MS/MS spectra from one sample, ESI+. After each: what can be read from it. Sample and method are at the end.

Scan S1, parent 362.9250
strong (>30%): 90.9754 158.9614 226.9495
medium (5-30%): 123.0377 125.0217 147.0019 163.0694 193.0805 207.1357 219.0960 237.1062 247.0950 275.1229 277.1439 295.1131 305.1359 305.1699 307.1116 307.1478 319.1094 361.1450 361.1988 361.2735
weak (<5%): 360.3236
Reads as inorganic or metal-containing ion. This scan alone may not settle the call. RT = 679 s

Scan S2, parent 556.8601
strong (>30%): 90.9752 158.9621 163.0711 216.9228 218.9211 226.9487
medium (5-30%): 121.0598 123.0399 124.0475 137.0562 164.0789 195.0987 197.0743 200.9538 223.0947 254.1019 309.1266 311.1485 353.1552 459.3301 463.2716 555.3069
Reads as inorganic or metal-containing ion. RT = 655 s

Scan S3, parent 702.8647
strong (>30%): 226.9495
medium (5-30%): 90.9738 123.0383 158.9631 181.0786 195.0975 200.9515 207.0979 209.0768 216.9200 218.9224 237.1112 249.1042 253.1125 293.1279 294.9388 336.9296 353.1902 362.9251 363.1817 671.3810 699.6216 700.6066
Reads as salt cluster ion (C7H14O21P2Na9+). This scan alone may not settle the call. RT = 700 s

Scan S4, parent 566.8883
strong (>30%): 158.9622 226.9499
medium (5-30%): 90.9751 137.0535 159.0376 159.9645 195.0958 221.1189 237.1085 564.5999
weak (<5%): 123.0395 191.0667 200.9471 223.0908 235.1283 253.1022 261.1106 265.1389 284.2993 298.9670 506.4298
Reads as inorganic or metal-containing ion. RT = 705 s

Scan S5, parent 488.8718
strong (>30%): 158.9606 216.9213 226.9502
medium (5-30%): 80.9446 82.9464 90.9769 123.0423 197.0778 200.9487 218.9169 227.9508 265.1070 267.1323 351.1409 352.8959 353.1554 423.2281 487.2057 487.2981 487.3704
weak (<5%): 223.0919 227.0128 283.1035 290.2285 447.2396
Reads as inorganic or metal-containing ion. RT = 676 s

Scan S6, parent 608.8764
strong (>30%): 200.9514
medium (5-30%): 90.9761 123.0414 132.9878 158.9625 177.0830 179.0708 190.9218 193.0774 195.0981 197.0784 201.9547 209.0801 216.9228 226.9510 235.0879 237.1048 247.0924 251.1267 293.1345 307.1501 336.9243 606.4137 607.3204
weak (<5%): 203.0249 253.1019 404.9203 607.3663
Reads as inorganic or metal-containing ion. This scan alone may not settle the call. RT = 731 s

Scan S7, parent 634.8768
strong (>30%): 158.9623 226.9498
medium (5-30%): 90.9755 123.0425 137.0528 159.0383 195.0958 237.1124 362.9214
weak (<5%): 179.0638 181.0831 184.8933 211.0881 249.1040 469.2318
Reads as inorganic or metal-containing ion. RT = 735 s

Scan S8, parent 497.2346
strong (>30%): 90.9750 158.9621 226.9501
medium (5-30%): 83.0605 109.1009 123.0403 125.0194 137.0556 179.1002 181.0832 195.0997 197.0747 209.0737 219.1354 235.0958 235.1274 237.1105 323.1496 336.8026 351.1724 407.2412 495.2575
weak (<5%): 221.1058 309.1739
Fragments with one fitting formula: 109.1009 C8H13+, 83.0605 C4H7N2+. RT = 720 s

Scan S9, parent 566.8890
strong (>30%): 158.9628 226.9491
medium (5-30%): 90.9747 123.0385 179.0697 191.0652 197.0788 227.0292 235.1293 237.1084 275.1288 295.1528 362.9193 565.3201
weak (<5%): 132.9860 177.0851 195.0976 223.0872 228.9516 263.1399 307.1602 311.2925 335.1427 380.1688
Reads as inorganic or metal-containing ion. RT = 739 s

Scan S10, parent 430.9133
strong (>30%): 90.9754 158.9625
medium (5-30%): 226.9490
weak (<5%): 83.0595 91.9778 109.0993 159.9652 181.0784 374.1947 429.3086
Reads as salt cluster ion (C6H6O12Na7+). RT = 732 s

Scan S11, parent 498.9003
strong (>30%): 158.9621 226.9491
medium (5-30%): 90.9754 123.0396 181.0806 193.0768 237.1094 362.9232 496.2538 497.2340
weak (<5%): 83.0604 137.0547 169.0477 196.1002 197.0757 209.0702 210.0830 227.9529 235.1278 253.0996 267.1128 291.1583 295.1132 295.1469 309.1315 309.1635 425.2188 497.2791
Reads as inorganic or metal-containing ion. RT = 679 s

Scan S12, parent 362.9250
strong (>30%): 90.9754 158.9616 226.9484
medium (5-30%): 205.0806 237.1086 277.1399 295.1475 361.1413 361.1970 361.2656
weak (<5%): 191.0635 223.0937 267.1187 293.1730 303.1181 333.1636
Reads as inorganic or metal-containing ion. RT = 711 s

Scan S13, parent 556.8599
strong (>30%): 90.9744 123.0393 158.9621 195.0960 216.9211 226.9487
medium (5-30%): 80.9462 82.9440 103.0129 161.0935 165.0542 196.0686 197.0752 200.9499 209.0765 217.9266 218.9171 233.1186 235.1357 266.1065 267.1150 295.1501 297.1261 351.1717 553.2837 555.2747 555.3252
Reads as inorganic or metal-containing ion. RT = 651 s

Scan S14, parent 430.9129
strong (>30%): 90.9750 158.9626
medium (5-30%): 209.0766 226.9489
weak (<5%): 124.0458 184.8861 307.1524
Reads as salt cluster ion (C6H6O12Na7+). RT = 700 s

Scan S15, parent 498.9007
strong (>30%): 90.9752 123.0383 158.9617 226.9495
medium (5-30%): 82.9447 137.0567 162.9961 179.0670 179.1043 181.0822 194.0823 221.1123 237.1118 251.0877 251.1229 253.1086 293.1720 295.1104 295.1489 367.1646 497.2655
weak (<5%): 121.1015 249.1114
Reads as salt cluster ion (C7H7O14Na8+). RT = 710 s

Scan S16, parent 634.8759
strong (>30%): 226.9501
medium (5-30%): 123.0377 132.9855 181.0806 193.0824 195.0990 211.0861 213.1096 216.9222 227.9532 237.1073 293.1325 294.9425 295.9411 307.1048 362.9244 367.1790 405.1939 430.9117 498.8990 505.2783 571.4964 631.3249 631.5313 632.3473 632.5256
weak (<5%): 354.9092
Reads as inorganic or metal-containing ion. This scan alone may not settle the call. RT = 672 s

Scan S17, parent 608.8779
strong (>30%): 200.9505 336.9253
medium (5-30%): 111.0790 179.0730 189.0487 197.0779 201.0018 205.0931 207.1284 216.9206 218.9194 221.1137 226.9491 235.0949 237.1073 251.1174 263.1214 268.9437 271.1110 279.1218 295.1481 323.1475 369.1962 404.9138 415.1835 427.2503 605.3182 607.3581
Reads as inorganic or metal-containing ion. This scan alone may not settle the call. RT = 700 s

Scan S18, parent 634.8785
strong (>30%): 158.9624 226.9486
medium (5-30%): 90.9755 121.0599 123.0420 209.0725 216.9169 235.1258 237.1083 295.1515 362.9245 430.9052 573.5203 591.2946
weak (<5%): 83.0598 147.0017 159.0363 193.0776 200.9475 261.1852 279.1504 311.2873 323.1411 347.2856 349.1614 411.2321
Reads as inorganic or metal-containing ion. RT = 702 s

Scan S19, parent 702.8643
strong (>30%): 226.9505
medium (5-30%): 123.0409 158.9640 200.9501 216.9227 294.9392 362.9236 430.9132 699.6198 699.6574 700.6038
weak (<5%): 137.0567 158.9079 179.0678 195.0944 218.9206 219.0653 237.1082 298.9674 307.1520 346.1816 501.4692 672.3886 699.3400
Reads as salt cluster ion (C7H14O21P2Na9+). This scan alone may not settle the call. RT = 732 s

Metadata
Source: Homo sapiens
Acquired on: maXis
Sample: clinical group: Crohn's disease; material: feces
Data set: IBD 200 Human Fecal and Serum Samples 020520
